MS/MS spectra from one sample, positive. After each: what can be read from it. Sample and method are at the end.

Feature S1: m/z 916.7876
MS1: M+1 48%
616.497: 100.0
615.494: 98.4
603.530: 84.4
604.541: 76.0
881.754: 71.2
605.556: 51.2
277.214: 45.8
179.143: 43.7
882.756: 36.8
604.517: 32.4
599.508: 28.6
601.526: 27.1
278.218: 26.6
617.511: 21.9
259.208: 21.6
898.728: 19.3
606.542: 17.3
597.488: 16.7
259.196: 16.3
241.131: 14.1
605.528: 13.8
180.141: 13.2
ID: Composition C57H106NO7+; not identified further. Class: Glycerolipids. A better scan would help confirm this. tR 7.1 min. Collision energy 20.
Peak assignments: 179.143: C12H19O+ | 241.131: C12H19NO4+• | 604.517: C34H70NO7+ | 604.541: C39H72O4+• | 606.542: C38H72NO4+ | 615.494: C39H67O5+ | 616.497: C38H66NO5+ | 617.511: C39H69O5+ | 881.754: C57H101O6+ loss of H2O + NH3 | 882.756: C56H100NO6+ loss of CH6O

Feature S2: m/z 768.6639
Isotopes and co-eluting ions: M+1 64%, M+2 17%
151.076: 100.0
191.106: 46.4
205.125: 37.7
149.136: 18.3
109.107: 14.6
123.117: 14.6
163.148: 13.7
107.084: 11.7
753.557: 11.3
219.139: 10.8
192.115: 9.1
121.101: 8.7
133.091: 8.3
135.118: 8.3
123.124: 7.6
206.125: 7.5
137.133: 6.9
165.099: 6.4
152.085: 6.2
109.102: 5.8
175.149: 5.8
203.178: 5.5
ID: Ion C53H86NO2+, likely [M+NH4]+ of C53H82O2; structure open. Class: Prenol lipids. tR 7.1 min. Collision energy 20.
Chance of each structure for C53H82O2 [M+NH4]+: plastochromanol 8, CC(C)=CCCC(C)=CCCC(C)=CCCC(C)=CCCC(C)=CCCC(C)=CCCC(C)=CCCC(C)=CCCC1(C)CCc2cc(O)c(C)c(C)c2O1 0.14 | plastoquinol-9, CC(C)=CCCC(C)=CCCC(C)=CCCC(C)=CCCC(C)=CCCC(C)=CCCC(C)=CCCC(C)=CCCC(C)=CCc1cc(O)c(C)c(C)c1O 0.12 | other 0.74
Peak assignments: 107.084: C8H11+ | 109.102: C8H13+ | 121.101: C9H13+ | 123.117: C9H15+ | 137.133: C10H17+ | 151.076: C9H11O2+ | 163.148: C12H19+ | 175.149: C13H19+ | 191.106: C12H15O2+ | 219.139: C14H19O2+

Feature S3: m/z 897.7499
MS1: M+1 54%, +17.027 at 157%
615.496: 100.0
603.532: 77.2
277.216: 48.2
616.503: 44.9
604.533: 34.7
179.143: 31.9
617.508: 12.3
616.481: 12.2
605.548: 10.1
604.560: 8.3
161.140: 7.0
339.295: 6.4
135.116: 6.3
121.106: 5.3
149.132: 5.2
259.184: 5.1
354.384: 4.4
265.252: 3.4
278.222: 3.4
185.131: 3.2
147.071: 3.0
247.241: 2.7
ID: Best ion formula, uncertain: C57H101O7+. tR 7.2 min. Collision energy 20.
Peak assignments: 149.132: C11H17+ | 179.143: C12H19O+ | 277.216: C18H29O2+ | 603.532: C39H71O4+ | 605.548: C39H73O4+ | 615.496: C39H67O5+ | 616.503: C39H68O5+•

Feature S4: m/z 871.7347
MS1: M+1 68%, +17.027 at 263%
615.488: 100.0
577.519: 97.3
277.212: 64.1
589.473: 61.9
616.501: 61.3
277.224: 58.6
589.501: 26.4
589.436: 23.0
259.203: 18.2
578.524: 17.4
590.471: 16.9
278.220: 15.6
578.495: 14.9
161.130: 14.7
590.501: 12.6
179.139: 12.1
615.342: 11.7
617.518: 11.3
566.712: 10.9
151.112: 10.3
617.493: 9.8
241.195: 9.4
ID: Best ion formula, uncertain: C55H99O7+. This ion alone may not settle the call. Much of the strong signal is not assigned to this ion. tR 7.2 min. Collision energy 20.

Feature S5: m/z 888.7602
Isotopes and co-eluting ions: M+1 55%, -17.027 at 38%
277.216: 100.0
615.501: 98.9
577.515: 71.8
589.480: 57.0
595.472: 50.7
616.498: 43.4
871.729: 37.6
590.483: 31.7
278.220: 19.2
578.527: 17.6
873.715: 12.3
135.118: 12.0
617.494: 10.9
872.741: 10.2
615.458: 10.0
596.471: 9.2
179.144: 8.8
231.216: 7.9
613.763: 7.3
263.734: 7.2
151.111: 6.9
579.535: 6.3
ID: Ion C55H102NO7+, likely [M+NH4]+ of C55H98O7; structure open. Class: Glycerolipids. tR 7.2 min. Collision energy 20.
Peak assignments: 135.118: C10H15+ | 151.111: C10H15O+ | 179.144: C12H19O+ | 277.216: C18H29O2+ | 577.515: C37H69O4+ | 579.535: C37H71O4+ | 589.480: C37H65O5+ | 615.501: C39H67O5+ | 872.741: C55H100O7+•

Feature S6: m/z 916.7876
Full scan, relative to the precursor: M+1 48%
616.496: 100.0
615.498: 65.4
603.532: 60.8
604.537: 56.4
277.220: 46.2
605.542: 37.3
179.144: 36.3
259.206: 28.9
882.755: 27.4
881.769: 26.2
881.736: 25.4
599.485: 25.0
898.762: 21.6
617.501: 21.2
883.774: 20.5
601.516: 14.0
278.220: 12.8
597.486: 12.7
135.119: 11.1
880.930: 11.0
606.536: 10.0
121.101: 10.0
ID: Composition C57H106NO7+; not identified further. Class: Glycerolipids. A better scan would help confirm this. tR 7.2 min. Collision energy 20.
Peak assignments: 121.101: C9H13+ | 179.144: C12H19O+ | 259.206: C18H27O+ | 599.485: C35H67O7+ | 601.516: C39H69O4+ | 603.532: C39H71O4+ | 615.498: C39H67O5+ | 616.496: C38H66NO5+ | 882.755: C56H100NO6+ loss of CH6O | 898.762: C57H102O7+•

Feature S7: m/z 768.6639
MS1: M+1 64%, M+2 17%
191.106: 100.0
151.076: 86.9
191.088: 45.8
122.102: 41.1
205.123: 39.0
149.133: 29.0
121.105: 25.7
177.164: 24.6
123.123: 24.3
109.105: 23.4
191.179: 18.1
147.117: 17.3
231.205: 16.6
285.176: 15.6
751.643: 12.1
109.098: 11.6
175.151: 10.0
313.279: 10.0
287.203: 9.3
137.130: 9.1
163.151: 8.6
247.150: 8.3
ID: Best ion formula, uncertain: C53H86NO2+. tR 7.2 min. Collision energy 20.
Peak assignments: 147.117: C11H15+ | 149.133: C11H17+ | 151.076: C9H11O2+ | 177.164: C13H21+ | 191.106: C12H15O2+ | 191.179: C14H23+ | 205.123: C13H17O2+ | 247.150: C19H19+ | 751.643: C53H83O2+ loss of NH3

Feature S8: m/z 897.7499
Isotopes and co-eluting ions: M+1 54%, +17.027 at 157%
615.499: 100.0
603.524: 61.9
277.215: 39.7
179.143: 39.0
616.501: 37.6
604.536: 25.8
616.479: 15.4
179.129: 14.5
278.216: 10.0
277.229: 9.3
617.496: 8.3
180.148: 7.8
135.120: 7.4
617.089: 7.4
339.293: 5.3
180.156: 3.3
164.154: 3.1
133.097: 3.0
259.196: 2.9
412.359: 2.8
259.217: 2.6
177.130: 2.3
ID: Best ion formula, uncertain: C57H101O7+. tR 7.2 min. Collision energy 20.
Peak assignments: 179.129: C8H19O4+ | 179.143: C12H19O+ | 277.215: C18H29O2+ | 615.499: C39H67O5+

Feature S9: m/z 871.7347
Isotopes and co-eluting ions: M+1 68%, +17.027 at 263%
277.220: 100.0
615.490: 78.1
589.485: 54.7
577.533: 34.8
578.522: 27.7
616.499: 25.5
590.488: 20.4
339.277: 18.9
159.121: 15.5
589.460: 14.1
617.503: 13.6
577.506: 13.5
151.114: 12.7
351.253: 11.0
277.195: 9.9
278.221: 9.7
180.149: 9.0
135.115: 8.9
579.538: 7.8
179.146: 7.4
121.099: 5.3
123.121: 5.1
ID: Best ion formula, uncertain: C55H99O7+. This ion alone may not settle the call. Much of the strong signal is not assigned to this ion. tR 7.2 min. Collision energy 20.

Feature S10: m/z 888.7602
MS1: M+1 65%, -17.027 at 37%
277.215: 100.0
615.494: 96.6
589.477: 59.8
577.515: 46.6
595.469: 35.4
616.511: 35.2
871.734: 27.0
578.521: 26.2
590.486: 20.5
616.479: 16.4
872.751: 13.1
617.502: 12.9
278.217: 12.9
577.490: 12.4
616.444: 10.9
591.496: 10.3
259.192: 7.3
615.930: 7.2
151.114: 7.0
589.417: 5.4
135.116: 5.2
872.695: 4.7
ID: Best ion formula, uncertain: C55H102NO7+. A better scan would help confirm this. tR 7.2 min. Collision energy 20.

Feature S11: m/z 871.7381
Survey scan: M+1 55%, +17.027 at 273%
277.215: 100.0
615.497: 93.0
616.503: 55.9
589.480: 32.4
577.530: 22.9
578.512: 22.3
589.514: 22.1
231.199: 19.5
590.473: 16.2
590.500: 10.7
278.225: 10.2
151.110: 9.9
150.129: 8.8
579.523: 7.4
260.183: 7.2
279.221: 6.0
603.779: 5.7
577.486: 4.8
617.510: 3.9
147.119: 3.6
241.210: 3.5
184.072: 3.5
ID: Best ion formula, uncertain: C55H99O7+. This ion alone may not settle the call. tR 7.2 min. Collision energy 20.
Peak assignments: 277.215: C18H29O2+ | 278.225: C18H30O2+• | 577.486: C36H65O5+ | 577.530: C41H69O+ | 589.480: C37H65O5+ | 615.497: C39H67O5+ | 616.503: C39H68O5+•

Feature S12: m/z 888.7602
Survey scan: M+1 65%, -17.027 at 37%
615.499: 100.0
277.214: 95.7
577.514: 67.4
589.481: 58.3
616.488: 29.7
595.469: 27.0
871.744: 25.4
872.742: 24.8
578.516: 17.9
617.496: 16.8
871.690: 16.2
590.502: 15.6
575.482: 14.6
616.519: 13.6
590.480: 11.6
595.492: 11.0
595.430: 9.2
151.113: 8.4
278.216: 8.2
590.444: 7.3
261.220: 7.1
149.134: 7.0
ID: Ion C55H102NO7+, likely [M+NH4]+ of C55H98O7; structure open. tR 7.2 min. Collision energy 20.

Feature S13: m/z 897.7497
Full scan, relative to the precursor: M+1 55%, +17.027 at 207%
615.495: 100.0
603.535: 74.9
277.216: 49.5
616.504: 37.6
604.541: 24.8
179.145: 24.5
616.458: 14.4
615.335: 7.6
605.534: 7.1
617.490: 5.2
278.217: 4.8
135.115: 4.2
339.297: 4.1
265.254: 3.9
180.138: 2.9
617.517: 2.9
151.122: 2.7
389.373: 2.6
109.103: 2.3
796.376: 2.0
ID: Best ion formula, uncertain: C57H101O7+. tR 7.2 min. Collision energy 20.
Peak assignments: 277.216: C18H29O2+ | 603.535: C39H71O4+ | 615.495: C39H67O5+ | 616.504: C39H68O5+•

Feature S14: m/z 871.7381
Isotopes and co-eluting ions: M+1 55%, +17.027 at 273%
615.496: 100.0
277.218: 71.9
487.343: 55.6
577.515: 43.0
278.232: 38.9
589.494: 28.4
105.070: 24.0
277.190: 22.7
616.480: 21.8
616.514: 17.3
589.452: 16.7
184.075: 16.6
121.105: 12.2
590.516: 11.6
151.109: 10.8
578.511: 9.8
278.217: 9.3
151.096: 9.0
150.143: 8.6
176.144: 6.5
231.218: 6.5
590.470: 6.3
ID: Best ion formula, uncertain: C55H99O7+. This ion alone may not settle the call. tR 7.2 min. Collision energy 20.

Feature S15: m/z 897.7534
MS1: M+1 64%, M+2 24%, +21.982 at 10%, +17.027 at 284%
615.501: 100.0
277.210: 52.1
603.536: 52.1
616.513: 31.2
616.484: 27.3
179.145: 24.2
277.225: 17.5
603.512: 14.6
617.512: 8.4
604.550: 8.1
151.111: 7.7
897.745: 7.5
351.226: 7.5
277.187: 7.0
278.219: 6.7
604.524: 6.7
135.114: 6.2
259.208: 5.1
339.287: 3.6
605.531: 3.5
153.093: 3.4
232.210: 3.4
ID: Composition C57H101O7+; not identified further. This ion alone may not settle the call. tR 7.2 min. Collision energy 20.

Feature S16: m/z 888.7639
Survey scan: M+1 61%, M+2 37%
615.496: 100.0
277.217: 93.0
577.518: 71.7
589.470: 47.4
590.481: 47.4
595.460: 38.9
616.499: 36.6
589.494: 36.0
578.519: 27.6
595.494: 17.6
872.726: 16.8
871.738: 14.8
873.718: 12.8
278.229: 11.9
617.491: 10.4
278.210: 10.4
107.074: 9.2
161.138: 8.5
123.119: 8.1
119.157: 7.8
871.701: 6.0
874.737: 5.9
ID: Best ion formula, uncertain: C55H102NO7+. tR 7.2 min. Collision energy 20.
Peak assignments: 277.217: C18H29O2+ | 278.210: C17H28NO2+ | 577.518: C37H69O4+ | 589.470: C36H63NO5+• | 590.481: C36H64NO5+ | 595.460: C35H63O7+ | 595.494: C36H67O6+ | 615.496: C39H67O5+ | 871.738: C55H99O7+ loss of NH3

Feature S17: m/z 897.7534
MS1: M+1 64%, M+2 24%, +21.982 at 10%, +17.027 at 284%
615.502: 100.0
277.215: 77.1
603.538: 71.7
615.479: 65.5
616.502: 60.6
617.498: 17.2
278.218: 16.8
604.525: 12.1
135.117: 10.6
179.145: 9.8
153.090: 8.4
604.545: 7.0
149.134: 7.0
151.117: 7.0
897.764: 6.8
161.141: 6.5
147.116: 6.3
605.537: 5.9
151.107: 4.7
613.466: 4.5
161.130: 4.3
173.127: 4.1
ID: Best ion formula, uncertain: C57H101O7+. tR 7.2 min. Collision energy 20.
Peak assignments: 135.117: C10H15+ | 153.090: C9H13O2+ | 277.215: C18H29O2+ | 603.538: C39H71O4+ | 605.537: C35H73O7+ | 615.502: C39H67O5+ | 616.502: C39H68O5+• | 897.764: C57H101O7+ precursor

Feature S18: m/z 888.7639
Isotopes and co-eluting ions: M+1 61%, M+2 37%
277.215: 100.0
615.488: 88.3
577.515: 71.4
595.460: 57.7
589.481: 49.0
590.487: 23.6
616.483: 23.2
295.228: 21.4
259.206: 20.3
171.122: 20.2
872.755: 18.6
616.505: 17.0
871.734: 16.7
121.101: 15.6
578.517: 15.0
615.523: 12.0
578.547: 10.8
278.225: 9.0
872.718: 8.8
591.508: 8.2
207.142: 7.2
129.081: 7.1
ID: Best ion formula, uncertain: C55H102NO7+. tR 7.2 min. Collision energy 20.
Peak assignments: 121.101: C9H13+ | 259.206: C18H27O+ | 277.215: C18H29O2+ | 295.228: C18H31O3+ | 577.515: C37H69O4+ | 578.547: C37H72NO3+ | 589.481: C37H65O5+ | 590.487: C37H66O5+• | 595.460: C35H63O7+ | 615.488: C38H65NO5+• | 616.505: C39H68O5+• | 871.734: C55H99O7+ loss of NH3

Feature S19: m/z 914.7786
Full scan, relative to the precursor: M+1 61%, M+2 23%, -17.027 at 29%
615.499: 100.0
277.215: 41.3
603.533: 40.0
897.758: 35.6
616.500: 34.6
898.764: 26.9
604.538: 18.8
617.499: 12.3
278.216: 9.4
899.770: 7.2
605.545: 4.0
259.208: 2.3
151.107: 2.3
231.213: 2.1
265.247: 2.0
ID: Best ion formula, uncertain: C57H104NO7+. tR 7.2 min. Collision energy 20.
Peak assignments: 277.215: C18H29O2+ | 603.533: C39H71O4+ | 615.499: C39H67O5+ | 617.499: C38H67NO5+• | 897.758: C57H101O7+ loss of NH3 | 898.764: C57H102O7+•

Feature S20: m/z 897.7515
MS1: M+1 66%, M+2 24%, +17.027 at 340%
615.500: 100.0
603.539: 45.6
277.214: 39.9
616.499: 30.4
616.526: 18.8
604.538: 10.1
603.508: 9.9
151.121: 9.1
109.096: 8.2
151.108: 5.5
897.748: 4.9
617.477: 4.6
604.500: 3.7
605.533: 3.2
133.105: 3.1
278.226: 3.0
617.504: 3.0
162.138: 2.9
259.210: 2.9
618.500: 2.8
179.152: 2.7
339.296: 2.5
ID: Best ion formula, uncertain: C57H101O7+. tR 7.2 min. Collision energy 20.
Peak assignments: 603.539: C39H71O4+ | 615.500: C39H67O5+ | 617.477: C38H65O6+ | 897.748: C57H101O7+ precursor

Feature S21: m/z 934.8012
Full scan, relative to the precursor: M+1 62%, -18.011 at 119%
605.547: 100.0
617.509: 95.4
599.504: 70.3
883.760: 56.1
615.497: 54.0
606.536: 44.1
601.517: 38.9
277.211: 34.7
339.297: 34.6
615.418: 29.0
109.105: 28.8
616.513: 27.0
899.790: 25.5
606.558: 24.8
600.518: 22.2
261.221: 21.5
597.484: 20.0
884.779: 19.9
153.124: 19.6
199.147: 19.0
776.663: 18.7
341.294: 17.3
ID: Best ion formula, uncertain: C57H108NO8+. tR 7.2 min. Collision energy 20.

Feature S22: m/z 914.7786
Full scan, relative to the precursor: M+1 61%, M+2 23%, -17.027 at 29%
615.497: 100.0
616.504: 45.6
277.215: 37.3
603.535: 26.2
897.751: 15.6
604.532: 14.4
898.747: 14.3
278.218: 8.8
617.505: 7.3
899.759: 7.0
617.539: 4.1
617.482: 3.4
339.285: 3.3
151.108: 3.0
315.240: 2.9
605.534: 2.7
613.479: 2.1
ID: Best ion formula, uncertain: C57H104NO7+. tR 7.2 min. Collision energy 20.
Peak assignments: 277.215: C18H29O2+ | 603.535: C39H71O4+ | 604.532: C38H70NO4+ | 615.497: C39H67O5+ | 616.504: C39H68O5+• | 897.751: C57H101O7+ loss of NH3 | 898.747: C56H100NO7+ loss of CH4

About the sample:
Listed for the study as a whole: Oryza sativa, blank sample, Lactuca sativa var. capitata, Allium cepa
Acquired on: Waters Xevo G2 Q-Tof
Sample: organism: Cucurbita maxima; tissue: fruit storage parenchyma(fruit flesh)
Dataset: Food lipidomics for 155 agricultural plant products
